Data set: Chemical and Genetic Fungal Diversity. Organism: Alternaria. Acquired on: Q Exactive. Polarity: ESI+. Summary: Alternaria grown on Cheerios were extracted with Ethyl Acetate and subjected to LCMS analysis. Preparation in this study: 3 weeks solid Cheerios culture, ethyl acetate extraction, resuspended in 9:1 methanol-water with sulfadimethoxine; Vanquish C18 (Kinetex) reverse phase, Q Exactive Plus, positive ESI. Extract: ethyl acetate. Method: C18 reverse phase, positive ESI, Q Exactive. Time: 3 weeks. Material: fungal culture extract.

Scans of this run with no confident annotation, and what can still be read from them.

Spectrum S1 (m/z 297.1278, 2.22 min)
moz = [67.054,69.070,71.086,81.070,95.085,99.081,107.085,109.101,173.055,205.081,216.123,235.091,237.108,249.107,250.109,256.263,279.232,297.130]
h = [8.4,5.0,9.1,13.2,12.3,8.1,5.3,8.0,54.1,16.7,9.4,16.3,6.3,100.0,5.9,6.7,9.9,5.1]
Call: Tentative composition C9H18N6NaO4+. Confidence 0.55.
Structure candidates for C9H18N6O4 [M+Na]+, most likely first: 8% COCNc1nc(NCOC)nc(N(CO)CO)n1; 7% COCN(COC)c1nc(N)nc(N(CO)CO)n1; 7% COCN(CO)c1nc(N)nc(N(CO)COC)n1 (in silico); 78% something else
Peaks: 67.054 = C5H7+; 69.070 = C5H9+; 71.086 = C5H11+; 205.081 = C6H10N6NaO+ (loss of C3H8O3); 235.091 = C7H12N6NaO2+ (loss of C2H6O2); 237.108 = C7H14N6NaO2+ (loss of C2H4O2); 249.107 = C8H14N6NaO2+ (loss of CH4O2); 297.130 = precursor

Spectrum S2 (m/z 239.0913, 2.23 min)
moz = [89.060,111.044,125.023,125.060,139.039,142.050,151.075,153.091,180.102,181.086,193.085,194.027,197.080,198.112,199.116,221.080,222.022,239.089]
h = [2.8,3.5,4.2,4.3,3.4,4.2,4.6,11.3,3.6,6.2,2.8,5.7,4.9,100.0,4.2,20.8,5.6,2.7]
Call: C12H15O5+; most likely C12H14O5 as [M+H]+. No structure assigned. Some main peaks are unassigned, so the spectrum may be mixed.

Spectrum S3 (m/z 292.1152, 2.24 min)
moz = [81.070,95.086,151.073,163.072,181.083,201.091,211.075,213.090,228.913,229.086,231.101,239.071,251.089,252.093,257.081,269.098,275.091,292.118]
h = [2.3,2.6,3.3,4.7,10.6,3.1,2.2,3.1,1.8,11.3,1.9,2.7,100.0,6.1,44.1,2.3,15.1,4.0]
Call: Tentative composition C13H19NNaO5+. Another ion of the same compound would help confirm this. Confidence 0.86.
Peaks: 163.072 = C8H12NaO2+; 181.083 = C8H14NaO3+; 251.089 = C11H16NaO5+ (loss of C2H3N); 292.118 = precursor

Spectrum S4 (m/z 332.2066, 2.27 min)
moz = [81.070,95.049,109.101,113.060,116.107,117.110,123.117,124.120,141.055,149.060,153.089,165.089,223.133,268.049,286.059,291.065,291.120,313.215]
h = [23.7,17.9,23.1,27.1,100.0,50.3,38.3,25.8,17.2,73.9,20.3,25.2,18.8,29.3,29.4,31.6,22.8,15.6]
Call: Tentative composition C16H30NO6+. Confidence 0.56.
Peaks: 81.070 = C6H9+; 95.049 = C6H7O+; 109.101 = C8H13+; 113.060 = C6H9O2+; 123.117 = C9H15+; 141.055 = C7H9O3+; 149.060 = C9H9O2+; 223.133 = C13H19O3+

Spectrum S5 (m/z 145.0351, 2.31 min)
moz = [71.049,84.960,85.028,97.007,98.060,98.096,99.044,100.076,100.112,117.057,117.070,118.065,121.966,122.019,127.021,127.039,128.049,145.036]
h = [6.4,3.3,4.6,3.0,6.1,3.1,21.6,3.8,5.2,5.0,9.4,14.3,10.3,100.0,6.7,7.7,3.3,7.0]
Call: Small ions: 99.044 C5H7O2+, 71.049 C4H7O+.

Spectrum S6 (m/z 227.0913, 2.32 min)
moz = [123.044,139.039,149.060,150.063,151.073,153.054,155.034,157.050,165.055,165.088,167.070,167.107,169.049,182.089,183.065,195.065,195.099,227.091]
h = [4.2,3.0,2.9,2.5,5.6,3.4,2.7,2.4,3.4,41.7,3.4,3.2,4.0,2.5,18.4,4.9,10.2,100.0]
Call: Tentative composition C11H15O5+.

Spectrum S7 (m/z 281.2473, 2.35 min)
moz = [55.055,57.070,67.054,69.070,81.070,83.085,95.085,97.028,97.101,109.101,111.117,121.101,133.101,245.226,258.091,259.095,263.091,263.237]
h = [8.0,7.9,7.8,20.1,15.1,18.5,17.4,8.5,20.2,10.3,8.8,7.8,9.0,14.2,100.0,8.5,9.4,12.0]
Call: Composition C18H33O2+; not identified further. Confidence 1.00.
Peaks: 55.055 = C4H7+; 57.070 = C4H9+; 67.054 = C5H7+; 69.070 = C5H9+; 81.070 = C6H9+; 83.085 = C6H11+; 95.085 = C7H11+; 97.028 = C5H5O2+; 97.101 = C7H13+; 109.101 = C8H13+; 111.117 = C8H15+; 133.101 = C10H13+; 245.226 = C18H29+ (loss of 2 H2O); 263.237 = C18H31O+ (loss of H2O)

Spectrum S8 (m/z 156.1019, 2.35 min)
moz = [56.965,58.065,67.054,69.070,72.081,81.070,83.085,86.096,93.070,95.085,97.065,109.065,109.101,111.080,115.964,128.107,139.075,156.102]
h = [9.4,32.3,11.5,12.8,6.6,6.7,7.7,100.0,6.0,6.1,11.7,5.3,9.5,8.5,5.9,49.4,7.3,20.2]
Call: [M+H]+ of C8H13NO2; a weak lead is Bemegride, CCC1(C)CC(=O)NC(=O)C1 or something close to it. Confidence 0.55.
Structure candidates for C8H13NO2 [M+H]+, most likely first: 35% Bemegride, CCC1(C)CC(=O)NC(=O)C1; 5% 3,3-diethylpyrrolidine-2,5-dione, CCC1(CC)CC(=O)NC1=O; 60% something else
Peaks: 58.065 = C3H8N+ (loss of C5H6O2); 67.054 = C5H7+ (loss of C3H7NO2); 69.070 = C5H9+ (loss of C3H5NO2); 72.081 = C4H10N+ (loss of C4H4O2); 81.070 = C6H9+ (loss of C2H5NO2); 83.085 = C6H11+ (loss of C2H3NO2); 86.096 = C5H12N+ (loss of C3H2O2); 93.070 = C7H9+ (loss of CH5NO2); 95.085 = C7H11+ (loss of CH3NO2); 97.065 = C6H9O+ (loss of C2H5NO); 109.065 = C7H9O+ (loss of CH5NO); 111.080 = C7H11O+ (loss of CH3NO); 128.107 = C7H14NO+ (loss of CO); 139.075 = C8H11O2+ (loss of NH3); 156.102 = precursor

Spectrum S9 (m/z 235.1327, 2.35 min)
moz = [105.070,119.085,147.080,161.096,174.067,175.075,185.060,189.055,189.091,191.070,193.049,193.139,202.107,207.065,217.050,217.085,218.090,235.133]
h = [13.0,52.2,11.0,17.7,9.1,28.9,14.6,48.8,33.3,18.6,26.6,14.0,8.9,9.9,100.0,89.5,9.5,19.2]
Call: Composition C14H19O3+; not identified further. A better scan would help confirm this.

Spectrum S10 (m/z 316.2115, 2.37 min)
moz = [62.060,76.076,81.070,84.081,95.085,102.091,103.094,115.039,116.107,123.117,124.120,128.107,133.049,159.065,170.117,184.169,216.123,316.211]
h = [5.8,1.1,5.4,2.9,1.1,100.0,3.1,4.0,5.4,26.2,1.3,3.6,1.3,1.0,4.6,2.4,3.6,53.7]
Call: [M+H]+ of C16H29NO5; a weak lead is COC(=O)CCC(=O)OCCN1C(C)(C)CC(O)CC1(C)C or something close to it. Likely class: Fatty Acyls. Confidence 0.52.
Structure candidates for C16H29NO5 [M+H]+, most likely first: 21% COC(=O)CCC(=O)OCCN1C(C)(C)CC(O)CC1(C)C; 6% C=C(CC(=O)OC)OOCCN1C(C)(C)CC(O)CC1(C)C; 5% COC(=O)CCC(=O)OCCN1C(C)(C)CCC(O)C1(C)C; 3% COC(=O)CCC(=O)OC1CC(C)(C)N(CCO)C(C)(C)C1 (in silico); 65% something else
Peaks: 62.060 = C2H8NO+; 81.070 = C6H9+; 102.091 = C5H12NO+; 116.107 = C6H14NO+; 123.117 = C9H15+; 170.117 = C9H16NO2+; 316.211 = precursor

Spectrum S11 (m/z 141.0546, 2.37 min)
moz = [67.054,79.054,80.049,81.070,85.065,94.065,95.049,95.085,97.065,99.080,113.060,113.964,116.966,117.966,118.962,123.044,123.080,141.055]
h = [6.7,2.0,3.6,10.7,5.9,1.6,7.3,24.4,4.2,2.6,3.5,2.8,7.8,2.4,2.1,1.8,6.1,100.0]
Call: Composition C7H9O3+; not identified further. A better scan would help confirm this.

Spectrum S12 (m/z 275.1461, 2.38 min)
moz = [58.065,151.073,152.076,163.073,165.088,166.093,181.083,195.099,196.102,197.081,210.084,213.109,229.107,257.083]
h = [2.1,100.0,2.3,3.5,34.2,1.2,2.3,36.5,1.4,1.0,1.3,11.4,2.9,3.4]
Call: Tentative composition C9H19N6O4+. Another ion of the same compound would help confirm this. Confidence 0.64.
Peaks: 165.088 = C6H9N6+; 195.099 = C7H11N6O+ (loss of C2H8O3); 213.109 = C7H13N6O2+ (loss of C2H6O2)

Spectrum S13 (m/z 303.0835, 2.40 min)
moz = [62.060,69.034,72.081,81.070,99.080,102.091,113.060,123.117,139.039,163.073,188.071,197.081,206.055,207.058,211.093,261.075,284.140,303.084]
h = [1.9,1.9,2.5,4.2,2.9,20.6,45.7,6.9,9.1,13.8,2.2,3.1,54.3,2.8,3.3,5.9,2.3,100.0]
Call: C14H16NaO6+; most likely C14H16O6 as [M+Na]+. No structure assigned. Confidence 0.88.
Peaks: 81.070 = C6H9+; 99.080 = C6H11O+; 113.060 = C6H9O2+; 139.039 = C7H7O3+; 163.073 = C8H12NaO2+; 197.081 = C10H13O4+; 206.055 = C9H11NaO4+•; 261.075 = C14H13O5+ (loss of H3NaO); 303.084 = precursor

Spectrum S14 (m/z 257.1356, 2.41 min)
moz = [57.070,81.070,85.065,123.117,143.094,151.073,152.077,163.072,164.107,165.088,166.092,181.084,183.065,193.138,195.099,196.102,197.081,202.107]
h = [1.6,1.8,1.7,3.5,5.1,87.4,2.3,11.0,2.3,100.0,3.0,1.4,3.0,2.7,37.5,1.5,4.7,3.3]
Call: Tentative composition C9H17N6O3+. Confidence 0.64.
Structure candidates for C9H16N6O3 [M+H]+, most likely first: 11% COCNc1nc(NCC=O)nc(NCOC)n1; 5% N-[4,6-bis(methoxymethylamino)-1,3,5-triazin-2-yl]acetamide, COCNc1nc(NCOC)nc(NC(C)=O)n1; 84% something else
Peaks: 163.072 = C6H7N6+ (loss of C3H10O3); 165.088 = C6H9N6+ (loss of C3H8O3); 195.099 = C7H11N6O+ (loss of C2H6O2)

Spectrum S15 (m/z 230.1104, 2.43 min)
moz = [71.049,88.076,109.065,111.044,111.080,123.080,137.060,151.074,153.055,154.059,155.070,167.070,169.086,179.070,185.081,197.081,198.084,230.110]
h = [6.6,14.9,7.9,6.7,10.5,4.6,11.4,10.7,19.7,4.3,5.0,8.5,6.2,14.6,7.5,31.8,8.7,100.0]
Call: Small ions: 88.076 C4H10NO+, 71.049 C4H7O+.

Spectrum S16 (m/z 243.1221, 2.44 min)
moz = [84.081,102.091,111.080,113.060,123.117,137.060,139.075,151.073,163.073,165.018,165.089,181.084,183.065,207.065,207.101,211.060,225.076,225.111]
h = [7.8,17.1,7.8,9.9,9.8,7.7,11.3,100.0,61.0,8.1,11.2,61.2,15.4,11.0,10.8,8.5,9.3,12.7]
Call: Composition C12H19O5+; not identified further. Another ion of the same compound would help confirm this. Some main peaks are unassigned, so the spectrum may be mixed.

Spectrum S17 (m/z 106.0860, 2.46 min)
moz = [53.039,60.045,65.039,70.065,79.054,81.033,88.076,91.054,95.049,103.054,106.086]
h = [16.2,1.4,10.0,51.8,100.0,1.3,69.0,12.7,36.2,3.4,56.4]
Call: Composition C4H12NO2+; not identified further.

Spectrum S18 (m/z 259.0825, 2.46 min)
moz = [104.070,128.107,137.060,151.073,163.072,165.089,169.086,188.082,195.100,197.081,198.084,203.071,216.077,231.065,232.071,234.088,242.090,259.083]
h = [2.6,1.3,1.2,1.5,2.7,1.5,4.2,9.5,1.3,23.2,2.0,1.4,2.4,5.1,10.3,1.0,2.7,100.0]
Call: Tentative composition C12H11N4O3+. A better scan would help confirm this.

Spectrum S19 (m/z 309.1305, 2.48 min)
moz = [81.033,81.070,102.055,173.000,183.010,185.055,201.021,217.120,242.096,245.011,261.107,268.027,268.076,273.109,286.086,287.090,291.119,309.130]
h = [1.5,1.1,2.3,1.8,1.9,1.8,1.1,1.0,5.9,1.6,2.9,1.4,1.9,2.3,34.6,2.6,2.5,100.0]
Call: Composition C14H22NaO6+; not identified further. A better scan would help confirm this.

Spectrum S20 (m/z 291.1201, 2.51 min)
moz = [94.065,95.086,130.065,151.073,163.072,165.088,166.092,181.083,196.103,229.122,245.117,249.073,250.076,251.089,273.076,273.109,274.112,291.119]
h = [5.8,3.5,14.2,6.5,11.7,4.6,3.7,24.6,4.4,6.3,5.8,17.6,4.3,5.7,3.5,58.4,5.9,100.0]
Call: Tentative composition C14H20NaO5+. Confidence 0.61.
Peaks: 95.086 = C7H11+; 151.073 = C7H12NaO2+; 163.072 = C8H12NaO2+; 165.088 = C8H14NaO2+; 181.083 = C8H14NaO3+; 249.073 = C11H14NaO5+ (loss of C3H6); 251.089 = C11H16NaO5+ (loss of C3H4); 273.109 = C14H18NaO4+ (loss of H2O); 291.119 = precursor

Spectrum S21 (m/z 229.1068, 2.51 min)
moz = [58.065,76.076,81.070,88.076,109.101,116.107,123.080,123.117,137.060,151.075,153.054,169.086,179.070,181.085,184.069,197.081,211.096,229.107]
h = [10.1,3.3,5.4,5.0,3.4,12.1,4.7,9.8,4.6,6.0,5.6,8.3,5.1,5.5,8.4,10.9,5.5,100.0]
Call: Mass differences fit H2O to 211.096, CH4O to 197.081, C2H4O2 to 169.086. Small ions: 169.086 C9H13O3+, 153.054 C8H9O3+, 137.060 C8H9O2+, 123.117 C9H15+, 123.080 C8H11O+, 109.101 C8H13+, 88.076 C4H10NO+, 81.070 C6H9+, 76.076 C3H10NO+, 58.065 C3H8N+.

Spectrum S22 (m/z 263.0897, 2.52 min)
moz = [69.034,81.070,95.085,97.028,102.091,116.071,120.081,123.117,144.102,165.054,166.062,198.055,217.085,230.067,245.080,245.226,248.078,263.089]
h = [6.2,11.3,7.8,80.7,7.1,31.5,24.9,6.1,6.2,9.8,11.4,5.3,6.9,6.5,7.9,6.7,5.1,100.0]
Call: Small ions: 144.102 C7H14NO2+, 123.117 C9H15+, 120.081 C8H10N+, 116.071 C5H10NO2+, 102.091 C5H12NO+, 97.028 C5H5O2+, 95.085 C7H11+, 81.070 C6H9+, 69.034 C4H5O+. Often a marker: 120.081 (phenylalanine immonium); isomers are possible.

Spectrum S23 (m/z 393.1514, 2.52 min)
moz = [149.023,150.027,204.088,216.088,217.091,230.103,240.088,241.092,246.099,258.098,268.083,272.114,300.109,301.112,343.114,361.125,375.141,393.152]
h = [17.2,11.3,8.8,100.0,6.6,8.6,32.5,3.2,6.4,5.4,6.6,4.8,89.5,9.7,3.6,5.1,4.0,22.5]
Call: [M+H]+ of C16H20N6O6; best candidate, uncertain: COC(=O)NC(C(=O)OC)C(O)Cc1c(C)nc2n(C)c3nc[nH]c3c(=O)n12. Confidence 0.66.
Structure candidates for C16H20N6O6 [M+H]+, most likely first: 66% COC(=O)NC(C(=O)OC)C(O)Cc1c(C)nc2n(C)c3nc[nH]c3c(=O)n12; 3% COC(=O)NC(CC(O)c1c(C)nc2n(C)c3nc[nH]c3c(=O)n12)C(=O)OC (in silico); 31% something else
Peaks: 149.023 = C8H5O3+; 204.088 = C9H10N5O+; 216.088 = C10H10N5O+; 230.103 = C11H12N5O+; 240.088 = C12H10N5O+; 246.099 = C11H12N5O2+; 258.098 = C12H12N5O2+; 268.083 = C13H10N5O2+; 272.114 = C13H14N5O2+; 300.109 = C14H14N5O3+ (loss of C2H7NO3); 361.125 = C15H17N6O5+ (loss of CH4O); 393.152 = precursor

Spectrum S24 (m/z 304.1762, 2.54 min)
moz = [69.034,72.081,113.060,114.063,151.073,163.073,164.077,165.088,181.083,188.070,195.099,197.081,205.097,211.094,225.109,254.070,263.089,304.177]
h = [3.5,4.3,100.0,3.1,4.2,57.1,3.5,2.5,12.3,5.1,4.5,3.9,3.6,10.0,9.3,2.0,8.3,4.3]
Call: [M+NH4]+ of C14H22O6; best candidate, uncertain: C=C(C)C(=O)OCCOCCOCCOC(=O)C(=C)C. Confidence 0.57.
Structure candidates for C14H22O6 [M+NH4]+, most likely first: 57% C=C(C)C(=O)OCCOCCOCCOC(=O)C(=C)C; 3% C=C(C)C(=O)OCCOC(C)OCCOC(=O)C(=C)C; 40% something else
Peaks: 113.060 = C6H9O2+; 188.070 = C11H10NO2+; 304.177 = precursor

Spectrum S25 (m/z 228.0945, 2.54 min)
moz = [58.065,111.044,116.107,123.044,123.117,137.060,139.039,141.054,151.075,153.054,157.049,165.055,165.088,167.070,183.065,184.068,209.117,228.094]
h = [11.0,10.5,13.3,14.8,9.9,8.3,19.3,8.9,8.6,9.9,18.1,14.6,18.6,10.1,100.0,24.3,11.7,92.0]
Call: C11H15O5+; most likely C11H14O5 as [M+H]+. No structure assigned. What was isolated is the M+1 isotope of that ion. Confidence 0.84.
